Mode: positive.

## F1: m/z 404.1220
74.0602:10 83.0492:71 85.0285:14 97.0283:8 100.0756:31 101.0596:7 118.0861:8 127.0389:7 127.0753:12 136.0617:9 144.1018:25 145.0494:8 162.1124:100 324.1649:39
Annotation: Mass differences fit SO3 to 324.1649. By mass alone: 162.1124 C7H16NO3+, 145.0494 C6H9O4+, 144.1018 C7H14NO2+, 136.0617 C5H6N5+, 127.0753 C7H11O2+, 127.0389 C6H7O3+, 118.0861 C5H12NO2+, 101.0596 C5H9O2+, 100.0756 C5H10NO+, 97.0283 C5H5O2+, 85.0285 C4H5O2+, 83.0492 C5H7O+, 74.0602 C3H8NO+. Formula candidates: C13H26NO11S+ (score 0.23, explains 94%). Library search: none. It comes off at 275 s.

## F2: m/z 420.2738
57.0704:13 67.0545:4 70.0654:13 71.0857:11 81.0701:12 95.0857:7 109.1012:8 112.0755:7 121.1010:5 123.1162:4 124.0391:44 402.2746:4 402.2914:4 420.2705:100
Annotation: Formula candidates: C24H38NO5+ (score 0.81, explains 70%). Assuming C24H38NO5+: peaks explained: 124.0391 C6H6NO2+, 123.1162 C9H15+, 112.0755 C6H10NO+, 109.1012 C8H13+, 95.0857 C7H11+, 81.0701 C6H9+, 71.0857 C5H11+, 70.0654 C4H8N+, 67.0545 C5H7+, 57.0704 C4H9+. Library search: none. It comes off at 304 s.

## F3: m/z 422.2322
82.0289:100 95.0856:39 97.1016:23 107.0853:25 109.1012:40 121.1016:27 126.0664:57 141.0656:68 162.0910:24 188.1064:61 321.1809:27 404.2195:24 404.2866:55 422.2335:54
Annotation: By mass alone: 141.0656 C6H9N2O2+, 126.0664 C5H8N3O+, 109.1012 C8H13+, 107.0853 C8H11+, 97.1016 C7H13+, 95.0856 C7H11+, 82.0289 C4H4NO+. Formula candidates: C18H36N3O6S+ (score 0.08, explains 85%). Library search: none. It comes off at 285 s.

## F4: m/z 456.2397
86.0966:2[C5H12N+] 88.0394:2[C3H6NO2+] 145.0283:7[C9H5O2+] 146.0317:4 177.0545:36[C10H9O3+] 178.0579:24 279.1708:5 280.1733:9[C16H26NOS+] 293.1535:3[C15H26NaO2S+] 374.2879:1 392.3001:1 396.2173:6[C19H35NNaO4S+ loss of C2H4O2] 438.3372:1 456.2388:100[C21H39NNaO6S+ (precursor)]
Annotation: Ion formula probably C21H39NNaO6S+. This ion alone may not settle the call. It comes off at 242 s.

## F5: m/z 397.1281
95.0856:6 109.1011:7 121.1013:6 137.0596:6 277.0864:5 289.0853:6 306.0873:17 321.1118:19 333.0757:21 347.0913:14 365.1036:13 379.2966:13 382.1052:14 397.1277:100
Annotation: By mass alone: 137.0596 C8H9O2+, 109.1011 C8H13+, 95.0856 C7H11+. No formula scored well. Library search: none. It comes off at 287 s.

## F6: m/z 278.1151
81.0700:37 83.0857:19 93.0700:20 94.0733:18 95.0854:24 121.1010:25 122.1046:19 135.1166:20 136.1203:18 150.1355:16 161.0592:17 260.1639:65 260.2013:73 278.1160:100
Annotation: Ion formula C16H17NNaO2+; adduct and structure open. This ion alone may not settle the call. It comes off at 242 s.

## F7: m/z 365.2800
70.0654:2 95.0853:2 145.1012:3 149.1072:5[C9H13N2+] 151.0389:72[C8H7O3+] 170.0599:24[C11H8NO+] 249.1599:3[C14H21N2O2+] 319.1083:4 329.2566:2 334.1313:3 347.1817:4 347.2697:38[C21H35N2O2+ loss of H2O] 347.3089:3 365.2804:100[C21H37N2O3+ (precursor)]
Annotation: Likely formula C21H36N2O3 ([M+H]+, ion C21H37N2O3+). It comes off at 243 s.

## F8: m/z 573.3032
57.0703:10[C4H9+] 71.0858:9[C5H11+] 81.0336:18[C5H5O+] 95.0855:7[C7H11+] 98.9841:100[H4O4P+] 99.0438:6[C5H7O2+] 109.0284:25[C6H5O2+] 127.0390:6[C6H7O3+] 155.0104:9[C3H8O5P+] 173.0209:31[C3H10O6P+] 261.0370:20[C6H14O9P+] 313.2735:30[C19H37O3+] 335.0735:11[C9H20O11P+] 383.2788:17[C22H39O5+]
Annotation: A weak lead: LPI 16:0, C25H49O12P, [M+H]+. It comes off at 320 s.

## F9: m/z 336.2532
258.2214:3 300.2321:32[C20H30NO+ loss of 2 H2O] 318.2426:100[C20H32NO2+ loss of H2O] 336.2536:14[C20H34NO3+ (precursor)]
Annotation: Likely formula C20H33NO3 ([M+H]+, ion C20H34NO3+). It comes off at 223 s.
Chance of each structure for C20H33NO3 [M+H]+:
- CCCCCCC=CC1C2CC(NO2)C1CC=CCCCC(=O)O 0.12
- CCCCCCCCC1=C2CC(ON2)C1CC=CCCCC(=O)O 0.07
- none of these 0.81

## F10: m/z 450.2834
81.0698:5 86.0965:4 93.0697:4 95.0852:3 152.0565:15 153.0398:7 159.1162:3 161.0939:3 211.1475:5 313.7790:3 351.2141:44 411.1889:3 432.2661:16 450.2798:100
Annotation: By mass alone: 95.0852 C7H11+, 93.0697 C7H9+, 86.0965 C5H12N+, 81.0698 C6H9+. No formula scored well. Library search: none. It comes off at 293 s.

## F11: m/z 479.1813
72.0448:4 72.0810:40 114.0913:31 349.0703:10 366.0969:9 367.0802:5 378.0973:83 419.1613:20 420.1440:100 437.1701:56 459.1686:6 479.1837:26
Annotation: Mass differences fit C2H2O to 437.1701, C2H4O2 to 419.1613. Formula candidates: C26H27N2O7+ (score 0.82, explains 82%). The first would be C26H26N2O7 as [M+H]+. Assuming C26H27N2O7+: assigned ions: 437.1701 C24H25N2O6+, 420.1440 C24H22NO6+, 419.1613 C24H23N2O5+, 378.0973 C21H16NO6+, 367.0802 C20H15O7+, 366.0969 C20H16NO6+, 349.0703 C20H13O6+, 114.0913 C6H12NO+, 72.0810 C4H10N+. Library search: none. It comes off at 250 s.

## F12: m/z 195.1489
79.0544:1[C6H7+] 81.0335:1[C5H5O+] 81.0701:1[C6H9+] 93.0700:2[C7H9+] 95.0494:1[C6H7O+] 107.0855:1[C8H11+ loss of C3H8N2O] 135.0802:1[C9H11O+ loss of C2H8N2] 135.1170:2[C10H15+ loss of CH4N2O] 136.0481:1 139.0866:1[C7H11N2O+ loss of C4H8] 152.0944:11[C8H12N2O+•] 153.0541:1 153.1022:22[C8H13N2O+ loss of C3H6] 195.1491:100[C11H19N2O+ (precursor)]
Annotation: Ion formula probably C11H19N2O+. It comes off at 230 s.

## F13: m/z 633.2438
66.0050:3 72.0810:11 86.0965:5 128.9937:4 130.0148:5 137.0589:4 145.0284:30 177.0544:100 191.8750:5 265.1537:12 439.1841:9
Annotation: By mass alone: 86.0965 C5H12N+, 72.0810 C4H10N+. No formula scored well. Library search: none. It comes off at 231 s.

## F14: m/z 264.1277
69.0702:12[C5H9+] 148.0617:3 196.0650:100[C7H10N5S+ loss of C5H8] 208.0651:87[C8H10N5S+ loss of C4H8] 264.1281:29[C12H18N5S+ (precursor)]
Annotation: Tentatively CSc1nc(NCC=C(C)C)c2ncn(C)c2n1 or a related isomer (C12H17N5S, [M+H]+). Class: Imidazopyrimidines. It comes off at 301 s.
Chance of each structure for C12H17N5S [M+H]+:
- CSc1nc(NCC=C(C)C)c2ncn(C)c2n1 0.31
- CSc1nc(NCC=C(C)C)c2c(ncn2C)n1 0.09
- CSc1nc(NCC=C(C)C)c2n[nH]c(C)c2n1 0.03
- none of these 0.57

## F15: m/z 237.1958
67.0546:4[C5H7+] 81.0448:6[C4H5N2+] 81.0699:8[C6H9+] 93.0701:4[C7H9+] 95.0855:13[C7H11+] 107.0603:11[C6H7N2+] 107.0857:5[C8H11+] 109.1012:8[C8H13+] 121.1010:5 133.1014:3[C10H13+] 135.1172:5[C10H15+] 177.1278:4[C12H17O+ loss of C2H8N2] 219.1861:5[C14H23N2+ loss of H2O] 237.1967:100[C14H25N2O+ (precursor)]
Annotation: Ion formula probably C14H25N2O+. This spectrum alone may not be enough to confirm it. It comes off at 314 s.
Chance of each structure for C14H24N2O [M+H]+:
- CCCCCCCCC(=O)CCn1ccnc1 (in silico) 0.10
- none of these 0.90

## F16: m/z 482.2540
107.0860:38[C8H11+] 140.0343:33[C6H6NO3+] 174.0913:68[C11H12NO+] 200.1072:42 202.1225:68[C13H16NO+] 213.1277:36 220.0966:100[C12H14NO3+] 229.1221:27[C15H17O2+] 231.1375:50[C15H19O2+] 234.1124:36[C13H16NO3+] 246.1126:93 248.1284:77[C14H18NO3+] 464.2391:43 482.2520:96[C23H41NNaO6S+ (precursor)]
Annotation: Ion formula probably C23H41NNaO6S+. This ion alone may not settle the call. It comes off at 310 s.

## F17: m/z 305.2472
81.0700:33[C6H9+] 95.0491:23[C6H7O+] 95.0856:18[C7H11+] 107.0855:16[C8H11+] 109.0648:70[C7H9O+] 119.0856:24[C9H11+] 121.1011:18 133.1010:21[C10H13+] 145.1012:15[C11H13+] 159.1167:24[C12H15+] 161.1325:16[C12H17+] 173.1325:100[C13H17+] 247.1694:15[C16H23O2+ loss of C4H10] 287.2006:49
Annotation: Likely formula C20H32O2 ([M+H]+, ion C20H33O2+). It comes off at 293 s.
Chance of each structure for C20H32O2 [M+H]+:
- Drostanolone, CC1CC2(C)C(CCC3C4CCC(O)C4(C)CCC32)CC1=O 0.15
- none of these 0.85

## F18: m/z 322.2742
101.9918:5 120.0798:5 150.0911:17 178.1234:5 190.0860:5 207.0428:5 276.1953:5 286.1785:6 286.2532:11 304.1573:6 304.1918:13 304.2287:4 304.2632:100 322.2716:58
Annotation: Mass differences fit H2O to 304.2632, 2 H2O to 286.2532. Formula candidates: C20H36NO2+ (score 0.90, explains 39%). The first would be C20H35NO2 as [M+H]+. Assuming C20H36NO2+: fragment formulas: 304.2632 C20H34NO+, 286.2532 C20H32N+, 178.1234 C11H16NO+, 150.0911 C9H12NO+, 120.0798 C8H10N+. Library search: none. It comes off at 224 s.

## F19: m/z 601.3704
98.9842:5 365.2304:6[C19H34NaO5+] 393.2609:100[C21H38NaO5+] 409.2562:32[C21H38NaO6+] 583.3623:6 601.3709:32[C33H54NaO8+ (precursor)]
Annotation: Ion formula probably C33H54NaO8+. It comes off at 350 s.

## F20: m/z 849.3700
72.0810:15[C4H10N+] 115.0866:5[C5H11N2O+] 145.0283:22[C9H5O2+] 147.0439:57[C9H7O2+] 163.0388:5[C9H7O3+] 177.0545:100[C10H9O3+] 235.1447:6[C13H19N2O2+] 265.1541:6[C14H21N2O3+] 291.1340:5[C15H19N2O4+] 308.0671:16[C16H10N3O4+] 325.1079:15 351.0860:26[C20H15O6+] 422.1611:12[C27H22N2O3+•] 439.1859:39[C24H27N2O6+]
Annotation: Ion formula probably C47H53N4O11+. It comes off at 270 s.

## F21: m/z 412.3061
72.0812:4[C4H10N+] 84.0807:10[C5H10N+] 137.0956:4[C9H13O+] 145.0286:4[C9H5O2+] 147.0436:12[C9H7O2+] 148.0475:7 177.0547:23[C10H9O3+] 178.0574:16 206.1903:13[C14H24N+] 235.1446:4 236.1479:4 266.1589:4 394.2967:14 412.3061:100[C23H42NO5+ (precursor)]
Annotation: Ion formula probably C23H42NO5+. It comes off at 247 s.

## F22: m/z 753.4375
60.0449:3 95.0854:3 121.0283:12[C7H5O2+] 151.0389:4 167.0338:9[C8H7O4+] 179.0343:5[C9H7O4+] 197.0446:7[C9H9O5+] 252.2682:8[C17H34N+] 264.2685:30[C18H34N+] 274.0920:20[C11H16NO7+] 282.2791:100[C18H36NO+] 292.1015:4 300.2898:6[C18H38NO2+] 444.3302:5
Annotation: Tentatively CCCCCCCCCCCCCC=CC(O)C(N)COC1OC(CO)C(O)C(OC2(C(=O)O)CC(O)C(NC(C)=O)C(C(O)C(O)CO)O2)C1O or a related isomer (C35H64N2O15, [M+H]+). It comes off at 323 s.
Chance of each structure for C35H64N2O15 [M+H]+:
- CCCCCCCCCCCCCC=CC(O)C(N)COC1OC(CO)C(O)C(OC2(C(=O)O)CC(O)C(NC(C)=O)C(C(O)C(O)CO)O2)C1O 0.30
- CCCCCCCCCCCCCC=CC(O)C(N)COC1OC(COC2(C(=O)O)CC(O)C(NC(C)=O)C(C(O)C(O)CO)O2)C(O)C(O)C1O 0.24
- none of these 0.46

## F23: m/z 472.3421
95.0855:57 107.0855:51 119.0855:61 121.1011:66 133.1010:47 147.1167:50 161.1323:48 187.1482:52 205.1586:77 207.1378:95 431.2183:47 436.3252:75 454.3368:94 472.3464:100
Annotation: By mass alone: 161.1323 C12H17+, 147.1167 C11H15+, 133.1010 C10H13+, 119.0855 C9H11+, 107.0855 C8H11+, 95.0855 C7H11+. No formula scored well. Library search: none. It comes off at 336 s.

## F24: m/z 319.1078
81.0702:1 95.0854:1 107.0855:1 109.1014:1 142.0652:2[C10H8N+] 143.0603:1[C9H7N2+] 150.0550:3[C8H8NO2+] 167.0606:3[C11H7N2+] 273.1852:1 276.0884:4[C17H12N2O2+•] 291.1127:1[C18H15N2O2+ loss of CO] 301.2274:5 304.0842:14[C18H12N2O3+•] 319.1078:100[C19H15N2O3+ (precursor)]
Annotation: Ion formula probably C19H15N2O3+. It comes off at 268 s.

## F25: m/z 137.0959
67.0546:47[C5H7+ loss of C4H6O] 69.0339:21[C4H5O+ loss of C5H8] 79.0544:11[C6H7+ loss of C3H6O] 81.0700:30[C6H9+ loss of C3H4O] 91.0542:26[C7H7+ loss of C2H6O] 93.0698:30[C7H9+ loss of C2H4O] 94.0412:16[C6H6O+•] 95.0491:18[C6H7O+ loss of C3H6] 95.0855:56[C7H11+ loss of C2H2O] 109.0644:12[C7H9O+ loss of C2H4] 109.1011:30[C8H13+ loss of CO] 119.0854:21[C9H11+ loss of H2O] 122.0361:57 137.0960:100[C9H13O+ (precursor)]
Annotation: Ion formula C9H13O+; adduct and structure open. It comes off at 239 s.

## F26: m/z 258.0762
81.0698:2 88.0392:3[C3H6NO2+] 169.0511:1 170.0602:1[C11H8NO+ loss of C3H4O3] 197.0470:19[C12H7NO2+•] 198.0551:3[C12H8NO2+ loss of C2H4O2] 214.0497:9[C12H8NO3+ loss of C2H4O] 215.0574:4[C12H9NO3+•] 225.0421:5[C13H7NO3+•] 230.0817:3[C13H12NO3+ loss of CO] 230.1171:16 240.1957:9 243.0525:4[C13H9NO4+•] 258.0762:100[C14H12NO4+ (precursor)]
Annotation: Likely formula C14H11NO4 ([M+H]+, ion C14H12NO4+). It comes off at 246 s.
Chance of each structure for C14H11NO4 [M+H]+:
- 1,3-dihydroxy-5-methoxy-10H-acridin-9-one, COc1cccc2c(=O)c3c(O)cc(O)cc3[nH]c12 0.06
- 1,3-dihydroxy-8-methoxy-10H-acridin-9-one, COc1cccc2[nH]c3cc(O)cc(O)c3c(=O)c12 0.05
- 1,3-dihydroxy-7-methoxy-10H-acridin-9-one, COc1ccc2[nH]c3cc(O)cc(O)c3c(=O)c2c1 0.05
- 1,7-dihydroxy-3-methoxy-10H-acridin-9-one, COc1cc(O)c2c(=O)c3cc(O)ccc3[nH]c2c1 0.04
- none of these 0.80

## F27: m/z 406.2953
81.0698:10[C6H9+] 95.0855:13[C7H11+] 107.0856:12[C8H11+] 119.0855:11[C9H11+] 121.1012:10 133.1010:18[C10H13+] 145.1012:11[C11H13+] 147.1167:13[C11H15+] 159.1168:13[C12H15+] 161.1320:10[C12H17+] 334.2527:12[C24H32N+ loss of H8O4] 352.2638:21[C24H34NO+ loss of 3 H2O] 370.2750:12[C24H36NO2+ loss of 2 H2O] 406.2952:100[C24H40NO4+ (precursor)]
Annotation: Tentatively CC(CCC(=O)O)C1CCC2C3C(=NO)CC4CC(O)CCC4(C)C3CCC12C or a related isomer (C24H39NO4, [M+H]+). It comes off at 306 s.
Chance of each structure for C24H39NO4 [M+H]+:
- CC(CCC(=O)O)C1CCC2C3C(=NO)CC4CC(O)CCC4(C)C3CCC12C 0.28
- CC(CCC(=O)O)C1CCC2C3C(O)CC4CC(=NO)CCC4(C)C3CCC12C (in silico) 0.04
- none of these 0.68

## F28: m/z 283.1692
79.0544:14[C6H7+] 97.0648:48[C6H9O+] 109.0649:15[C7H9O+] 121.0646:20[C8H9O+] 123.0802:26[C8H11O+] 141.1272:14[C9H17O+] 147.0803:38[C10H11O+] 151.0753:34[C9H11O2+] 169.0859:51 171.0803:17[C12H11O+] 173.0961:33[C12H13O+] 187.1118:16[C13H15O+ loss of C6H8O] 265.1579:21[C19H21O+ loss of H2O] 283.1685:100[C19H23O2+ (precursor)]
Annotation: Ion formula C19H23O2+; adduct and structure open. It comes off at 283 s.
Chance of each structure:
- Androsta-1, 4, 6-triene-3, 17-dione, CC12C=CC(=O)C=C1C=CC1C2CCC2(C)C(=O)CCC12 as [M+H]+ 0.30
- CC12C=CC(=O)C=C1CCC1C2C(O)CC2(C)C(=O)CCC12 as [M+H-H2O]+ 0.05
- CC12C=CC(=O)CC1=CC(O)C1C2CCC2(C)C(=O)CCC12 as [M+H-H2O]+ 0.04
- Testolactone, CC12CCC3C(CCC4=CC(=O)C=CC43C)C1CCC(=O)O2 as [M+H-H2O]+ 0.03
- none of these 0.58

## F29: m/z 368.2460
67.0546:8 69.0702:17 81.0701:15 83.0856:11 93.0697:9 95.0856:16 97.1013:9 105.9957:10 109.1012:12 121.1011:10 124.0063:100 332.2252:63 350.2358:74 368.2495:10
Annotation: Mass differences fit H2O to 350.2358, 2 H2O to 332.2252. By mass alone: 109.1012 C8H13+, 97.1013 C7H13+, 95.0856 C7H11+, 93.0697 C7H9+, 83.0856 C6H11+, 81.0701 C6H9+, 69.0702 C5H9+, 67.0546 C5H7+. Formula candidates: C17H38NO5S+ (score 0.18, explains 91%). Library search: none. It comes off at 260 s.

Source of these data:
Source given for the study: environmental samples
Instrument: Q Exactive
Method: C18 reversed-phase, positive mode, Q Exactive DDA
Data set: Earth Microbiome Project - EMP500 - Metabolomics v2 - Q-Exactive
